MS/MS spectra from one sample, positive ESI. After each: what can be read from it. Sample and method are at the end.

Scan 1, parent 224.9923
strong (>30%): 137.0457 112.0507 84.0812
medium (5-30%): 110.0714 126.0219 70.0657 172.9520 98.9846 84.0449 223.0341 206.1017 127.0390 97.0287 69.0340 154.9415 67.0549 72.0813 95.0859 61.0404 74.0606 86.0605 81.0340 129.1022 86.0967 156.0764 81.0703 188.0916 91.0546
Unassigned. RT 0.4 min.

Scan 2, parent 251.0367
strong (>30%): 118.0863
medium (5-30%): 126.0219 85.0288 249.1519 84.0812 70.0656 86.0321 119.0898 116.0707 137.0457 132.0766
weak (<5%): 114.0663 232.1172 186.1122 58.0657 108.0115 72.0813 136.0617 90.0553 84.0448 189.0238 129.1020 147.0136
Fragments with one fitting formula: 85.0288 C4H5O2+. RT 0.4 min.

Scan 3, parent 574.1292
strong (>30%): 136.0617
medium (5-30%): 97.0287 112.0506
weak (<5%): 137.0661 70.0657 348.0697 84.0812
C19H25N7O12P+; most likely C19H24N7O12P as [M+H]+. No structure assigned. (p = 0.99). RT 0.5 min.
Chance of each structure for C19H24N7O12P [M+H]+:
Nc1ncnc2c1ncn2C1OC(CO)C(OP(=O)(O)OCC2OC(n3ccc(=O)[nH]c3=O)C(O)C2O)C1O: 25%
Uridylyladenosine, Nc1ncnc2c1ncn2C1OC(COP(=O)(O)OC2C(CO)OC(n3ccc(=O)[nH]c3=O)C2O)C(O)C1O: 17%
none of these: 58%
Peak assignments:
97.0287: C5H5O2+
112.0506: C4H6N3O+

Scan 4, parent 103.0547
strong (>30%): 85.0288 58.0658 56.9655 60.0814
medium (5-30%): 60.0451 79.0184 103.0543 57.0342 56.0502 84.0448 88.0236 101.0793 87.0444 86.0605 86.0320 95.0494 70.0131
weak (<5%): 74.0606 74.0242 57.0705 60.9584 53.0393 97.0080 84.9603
Tentative composition C8H7+. The call may need more than this one scan. Much of the strong signal is not assigned to this ion. RT 0.8 min.

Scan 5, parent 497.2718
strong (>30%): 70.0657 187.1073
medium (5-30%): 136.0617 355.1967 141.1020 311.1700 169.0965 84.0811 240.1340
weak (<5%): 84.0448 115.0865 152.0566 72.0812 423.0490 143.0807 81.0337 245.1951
Tentative composition C22H37N6O7+. This ion alone may not settle the call. (p = 0.68). RT 1.4 min.
Peak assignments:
70.0657: C4H8N+
84.0448: C4H6NO+
84.0811: C5H10N+
115.0865: C5H11N2O+
136.0617: C5H6N5+
141.1020: C7H13N2O+
187.1073: C8H15N2O3+
240.1340: C11H18N3O3+
355.1967: C16H27N4O5+

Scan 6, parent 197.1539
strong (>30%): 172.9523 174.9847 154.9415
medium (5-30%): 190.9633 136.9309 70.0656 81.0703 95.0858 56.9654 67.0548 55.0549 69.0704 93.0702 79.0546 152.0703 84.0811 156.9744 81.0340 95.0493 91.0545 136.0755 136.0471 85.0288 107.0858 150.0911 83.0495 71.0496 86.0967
Fragments with one fitting formula: 107.0858 C8H11+, 95.0858 C7H11+, 95.0493 C6H7O+, 93.0702 C7H9+, 85.0288 C4H5O2+, 83.0495 C5H7O+, 81.0703 C6H9+, 81.0340 C5H5O+, 79.0546 C6H7+, 71.0496 C4H7O+, 69.0704 C5H9+, 67.0548 C5H7+, 55.0549 C4H7+. RT 2.0 min.

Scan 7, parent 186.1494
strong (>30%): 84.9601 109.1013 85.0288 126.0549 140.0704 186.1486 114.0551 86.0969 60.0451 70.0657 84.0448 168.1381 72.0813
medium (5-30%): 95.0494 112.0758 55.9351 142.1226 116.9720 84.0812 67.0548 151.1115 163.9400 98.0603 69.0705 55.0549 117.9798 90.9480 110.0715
Composition C10H20NO2+; not identified further. (p = 0.92). RT 2.0 min.
Peak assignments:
55.0549: C4H7+
60.0451: C2H6NO+
67.0548: C5H7+
69.0705: C5H9+
70.0657: C4H8N+
72.0813: C4H10N+
84.0448: C4H6NO+
84.0812: C5H10N+
85.0288: C4H5O2+
86.0969: C5H12N+
95.0494: C6H7O+ (C4H13NO lost)
98.0603: C5H8NO+ (C5H12O lost)
109.1013: C8H13+ (C2H7NO2 lost)
112.0758: C6H10NO+ (C4H10O lost)
114.0551: C5H8NO2+ (C5H12 lost)
142.1226: C8H16NO+ (C2H4O lost)
151.1115: C10H15O+ (H2O + NH3 lost)
168.1381: C10H18NO+ (H2O lost)
186.1486: C10H20NO2+ precursor

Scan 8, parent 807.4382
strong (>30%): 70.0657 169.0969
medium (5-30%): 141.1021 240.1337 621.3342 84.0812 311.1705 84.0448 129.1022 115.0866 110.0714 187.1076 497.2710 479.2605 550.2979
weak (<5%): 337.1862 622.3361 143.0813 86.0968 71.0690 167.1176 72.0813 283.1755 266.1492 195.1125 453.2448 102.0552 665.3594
Fragments with one fitting formula: 115.0866 C5H11N2O+, 110.0714 C5H8N3+, 84.0812 C5H10N+, 84.0448 C4H6NO+, 70.0657 C4H8N+. Often a marker: 70.0657 (proline immonium); isomers are possible. RT 2.2 min.

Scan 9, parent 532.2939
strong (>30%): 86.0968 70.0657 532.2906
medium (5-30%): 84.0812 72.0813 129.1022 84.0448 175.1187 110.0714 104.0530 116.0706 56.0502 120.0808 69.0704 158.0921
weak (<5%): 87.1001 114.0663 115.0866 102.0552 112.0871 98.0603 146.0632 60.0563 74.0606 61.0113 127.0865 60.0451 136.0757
Fragments with one fitting formula: 158.0921 C6H12N3O2+, 120.0808 C8H10N+, 116.0706 C5H10NO2+, 110.0714 C5H8N3+, 86.0968 C5H12N+, 84.0812 C5H10N+, 84.0448 C4H6NO+, 72.0813 C4H10N+, 70.0657 C4H8N+, 69.0704 C5H9+, 56.0502 C3H6N+. Often a marker: 86.0968 (leucine or isoleucine immonium), 84.0812 (lysine or pipecolate immonium), 70.0657 (proline immonium); isomers are possible. RT 2.2 min.

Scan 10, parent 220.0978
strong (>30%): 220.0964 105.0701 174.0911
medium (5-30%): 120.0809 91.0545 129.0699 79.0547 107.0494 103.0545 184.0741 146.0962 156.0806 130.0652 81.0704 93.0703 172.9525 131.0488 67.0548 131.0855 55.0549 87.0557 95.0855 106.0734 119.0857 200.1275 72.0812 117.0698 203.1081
Tentative composition C12H14NO3+. (p = 0.83). RT 2.4 min.
Peak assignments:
55.0549: C4H7+
67.0548: C5H7+
72.0812: C4H10N+
79.0547: C6H7+
81.0704: C6H9+
91.0545: C7H7+
93.0703: C7H9+
95.0855: C7H11+
103.0545: C8H7+
105.0701: C8H9+
107.0494: C7H7O+
117.0698: C9H9+
119.0857: C9H11+
120.0809: C8H10N+
129.0699: C10H9+ (C2H5NO3 lost)
130.0652: C9H8N+ (C3H6O3 lost)
131.0488: C9H7O+ (C3H7NO2 lost)
131.0855: C10H11+ (C2H3NO3 lost)
146.0962: C10H12N+ (C2H2O3 lost)
156.0806: C11H10N+ (CH2O2 + H2O lost)
174.0911: C11H12NO+ (CH2O2 lost)
220.0964: C12H14NO3+ precursor

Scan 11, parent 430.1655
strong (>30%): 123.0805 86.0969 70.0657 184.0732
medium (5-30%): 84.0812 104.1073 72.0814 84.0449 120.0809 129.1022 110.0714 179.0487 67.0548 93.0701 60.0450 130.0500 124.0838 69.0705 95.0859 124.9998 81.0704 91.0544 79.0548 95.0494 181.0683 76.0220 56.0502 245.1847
Fragments with one fitting formula: 130.0500 C5H8NO3+, 120.0809 C8H10N+, 110.0714 C5H8N3+, 104.1073 C5H14NO+, 95.0859 C7H11+, 95.0494 C6H7O+, 93.0701 C7H9+, 91.0544 C7H7+, 86.0969 C5H12N+, 84.0812 C5H10N+, 84.0449 C4H6NO+, 81.0704 C6H9+, 79.0548 C6H7+, 72.0814 C4H10N+, 70.0657 C4H8N+, 69.0705 C5H9+, 67.0548 C5H7+, 60.0450 C2H6NO+, 56.0502 C3H6N+. Often a marker: 104.1073 (choline), 84.0812 (lysine or pipecolate immonium), 84.0449 (glutamate or glutamine fragment); isomers are possible. RT 2.4 min.

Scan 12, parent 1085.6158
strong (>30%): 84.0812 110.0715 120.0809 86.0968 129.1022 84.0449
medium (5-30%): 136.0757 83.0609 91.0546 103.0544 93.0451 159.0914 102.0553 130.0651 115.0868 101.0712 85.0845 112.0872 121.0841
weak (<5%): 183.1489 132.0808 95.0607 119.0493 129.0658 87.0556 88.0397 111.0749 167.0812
Fragments with one fitting formula: 159.0914 C10H11N2+, 130.0651 C9H8N+, 120.0809 C8H10N+, 115.0868 C5H11N2O+, 112.0872 C5H10N3+, 110.0715 C5H8N3+, 103.0544 C8H7+, 102.0553 C4H8NO2+, 101.0712 C4H9N2O+, 93.0451 C5H5N2+, 91.0546 C7H7+, 86.0968 C5H12N+, 84.0812 C5H10N+, 84.0449 C4H6NO+, 83.0609 C4H7N2+. Often a marker: 120.0809 (phenylalanine immonium), 110.0715 (histidine immonium), 86.0968 (leucine or isoleucine immonium); isomers are possible. RT 2.5 min.

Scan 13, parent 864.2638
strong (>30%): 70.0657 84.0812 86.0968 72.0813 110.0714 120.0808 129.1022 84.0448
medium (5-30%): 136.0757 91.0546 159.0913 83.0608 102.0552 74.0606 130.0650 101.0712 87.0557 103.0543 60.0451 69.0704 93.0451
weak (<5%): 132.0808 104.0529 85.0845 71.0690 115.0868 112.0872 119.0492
Fragments with one fitting formula: 159.0913 C10H11N2+, 130.0650 C9H8N+, 120.0808 C8H10N+, 110.0714 C5H8N3+, 103.0543 C8H7+, 102.0552 C4H8NO2+, 101.0712 C4H9N2O+, 93.0451 C5H5N2+, 91.0546 C7H7+, 87.0557 C3H7N2O+, 86.0968 C5H12N+, 84.0812 C5H10N+, 84.0448 C4H6NO+, 83.0608 C4H7N2+, 74.0606 C3H8NO+, 72.0813 C4H10N+, 70.0657 C4H8N+, 69.0704 C5H9+, 60.0451 C2H6NO+. Often a marker: 120.0808 (phenylalanine immonium), 110.0714 (histidine immonium), 86.0968 (leucine or isoleucine immonium); isomers are possible. RT 2.5 min.

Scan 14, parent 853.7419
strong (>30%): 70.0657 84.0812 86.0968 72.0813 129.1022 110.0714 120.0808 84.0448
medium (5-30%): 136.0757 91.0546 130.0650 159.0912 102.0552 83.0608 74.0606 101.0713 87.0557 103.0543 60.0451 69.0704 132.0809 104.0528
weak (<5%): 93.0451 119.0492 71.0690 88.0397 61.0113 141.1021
Fragments with one fitting formula: 159.0912 C10H11N2+, 132.0809 C9H10N+, 130.0650 C9H8N+, 120.0808 C8H10N+, 110.0714 C5H8N3+, 103.0543 C8H7+, 102.0552 C4H8NO2+, 101.0713 C4H9N2O+, 91.0546 C7H7+, 87.0557 C3H7N2O+, 86.0968 C5H12N+, 84.0812 C5H10N+, 84.0448 C4H6NO+, 83.0608 C4H7N2+, 74.0606 C3H8NO+, 72.0813 C4H10N+, 70.0657 C4H8N+, 69.0704 C5H9+, 60.0451 C2H6NO+. Often a marker: 120.0808 (phenylalanine immonium), 110.0714 (histidine immonium), 86.0968 (leucine or isoleucine immonium); isomers are possible. RT 2.5 min.

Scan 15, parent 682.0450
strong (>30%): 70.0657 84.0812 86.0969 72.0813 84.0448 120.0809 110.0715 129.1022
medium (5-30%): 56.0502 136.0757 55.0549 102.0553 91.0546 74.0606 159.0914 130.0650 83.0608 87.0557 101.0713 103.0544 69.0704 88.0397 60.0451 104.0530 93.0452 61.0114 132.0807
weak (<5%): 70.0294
Fragments with one fitting formula: 159.0914 C10H11N2+, 132.0807 C9H10N+, 130.0650 C9H8N+, 120.0809 C8H10N+, 110.0715 C5H8N3+, 103.0544 C8H7+, 102.0553 C4H8NO2+, 101.0713 C4H9N2O+, 93.0452 C5H5N2+, 91.0546 C7H7+, 88.0397 C3H6NO2+, 87.0557 C3H7N2O+, 86.0969 C5H12N+, 84.0812 C5H10N+, 84.0448 C4H6NO+, 83.0608 C4H7N2+, 74.0606 C3H8NO+, 72.0813 C4H10N+, 70.0657 C4H8N+, 69.0704 C5H9+, 60.0451 C2H6NO+, 56.0502 C3H6N+, 55.0549 C4H7+. Often a marker: 120.0809 (phenylalanine immonium), 110.0715 (histidine immonium), 86.0969 (leucine or isoleucine immonium); isomers are possible. RT 2.5 min.

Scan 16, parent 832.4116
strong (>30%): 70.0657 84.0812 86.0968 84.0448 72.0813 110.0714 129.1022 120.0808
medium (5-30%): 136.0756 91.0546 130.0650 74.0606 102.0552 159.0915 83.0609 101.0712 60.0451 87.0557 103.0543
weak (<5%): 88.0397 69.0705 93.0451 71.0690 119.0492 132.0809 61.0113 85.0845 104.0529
Fragments with one fitting formula: 159.0915 C10H11N2+, 130.0650 C9H8N+, 120.0808 C8H10N+, 110.0714 C5H8N3+, 103.0543 C8H7+, 102.0552 C4H8NO2+, 101.0712 C4H9N2O+, 91.0546 C7H7+, 87.0557 C3H7N2O+, 86.0968 C5H12N+, 84.0812 C5H10N+, 84.0448 C4H6NO+, 83.0609 C4H7N2+, 74.0606 C3H8NO+, 72.0813 C4H10N+, 70.0657 C4H8N+, 60.0451 C2H6NO+. Often a marker: 120.0808 (phenylalanine immonium), 110.0714 (histidine immonium), 86.0968 (leucine or isoleucine immonium); isomers are possible. RT 2.5 min.

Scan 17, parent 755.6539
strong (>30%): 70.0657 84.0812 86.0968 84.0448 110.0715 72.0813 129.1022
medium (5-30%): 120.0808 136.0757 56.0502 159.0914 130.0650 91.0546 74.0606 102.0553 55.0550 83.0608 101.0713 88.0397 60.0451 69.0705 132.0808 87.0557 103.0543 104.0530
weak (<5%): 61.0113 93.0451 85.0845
Fragments with one fitting formula: 159.0914 C10H11N2+, 132.0808 C9H10N+, 130.0650 C9H8N+, 120.0808 C8H10N+, 110.0715 C5H8N3+, 103.0543 C8H7+, 102.0553 C4H8NO2+, 101.0713 C4H9N2O+, 91.0546 C7H7+, 88.0397 C3H6NO2+, 87.0557 C3H7N2O+, 86.0968 C5H12N+, 84.0812 C5H10N+, 84.0448 C4H6NO+, 83.0608 C4H7N2+, 74.0606 C3H8NO+, 72.0813 C4H10N+, 70.0657 C4H8N+, 69.0705 C5H9+, 60.0451 C2H6NO+, 56.0502 C3H6N+, 55.0550 C4H7+. Often a marker: 120.0808 (phenylalanine immonium), 110.0715 (histidine immonium), 86.0968 (leucine or isoleucine immonium); isomers are possible. RT 2.5 min.

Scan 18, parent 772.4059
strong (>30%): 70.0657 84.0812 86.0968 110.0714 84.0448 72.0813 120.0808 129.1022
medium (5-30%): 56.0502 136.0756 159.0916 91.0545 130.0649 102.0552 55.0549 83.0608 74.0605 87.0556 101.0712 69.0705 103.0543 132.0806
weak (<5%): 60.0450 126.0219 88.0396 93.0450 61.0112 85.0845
Fragments with one fitting formula: 159.0916 C10H11N2+, 132.0806 C9H10N+, 130.0649 C9H8N+, 120.0808 C8H10N+, 110.0714 C5H8N3+, 103.0543 C8H7+, 102.0552 C4H8NO2+, 101.0712 C4H9N2O+, 91.0545 C7H7+, 87.0556 C3H7N2O+, 86.0968 C5H12N+, 84.0812 C5H10N+, 84.0448 C4H6NO+, 83.0608 C4H7N2+, 74.0605 C3H8NO+, 72.0813 C4H10N+, 70.0657 C4H8N+, 69.0705 C5H9+, 56.0502 C3H6N+, 55.0549 C4H7+. Often a marker: 120.0808 (phenylalanine immonium), 110.0714 (histidine immonium), 86.0968 (leucine or isoleucine immonium); isomers are possible. RT 2.6 min.

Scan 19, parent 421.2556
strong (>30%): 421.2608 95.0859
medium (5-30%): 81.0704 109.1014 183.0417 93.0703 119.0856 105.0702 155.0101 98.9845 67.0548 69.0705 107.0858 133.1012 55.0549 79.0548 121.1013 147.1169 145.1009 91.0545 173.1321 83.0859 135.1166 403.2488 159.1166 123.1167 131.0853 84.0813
Fragments with one fitting formula: 173.1321 C13H17+, 159.1166 C12H15+, 147.1169 C11H15+, 145.1009 C11H13+, 135.1166 C10H15+, 133.1012 C10H13+, 131.0853 C10H11+, 123.1167 C9H15+, 121.1013 C9H13+, 119.0856 C9H11+, 109.1014 C8H13+, 107.0858 C8H11+, 105.0702 C8H9+, 95.0859 C7H11+, 93.0703 C7H9+, 91.0545 C7H7+, 84.0813 C5H10N+, 83.0859 C6H11+, 81.0704 C6H9+, 79.0548 C6H7+, 69.0705 C5H9+, 67.0548 C5H7+, 55.0549 C4H7+. Often a marker: 91.0545 (benzyl or tropylium), 84.0813 (lysine or pipecolate immonium); isomers are possible. RT 2.7 min.

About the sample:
Species: Mus musculus
Acquired on: Q Exactive Plus
Health: acute Chagas disease
Strain: C3H/HeJ
Material: oesophagus
Method: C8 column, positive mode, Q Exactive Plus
Treatment: infected, carnitine
Time: 17 days after infection
Dataset: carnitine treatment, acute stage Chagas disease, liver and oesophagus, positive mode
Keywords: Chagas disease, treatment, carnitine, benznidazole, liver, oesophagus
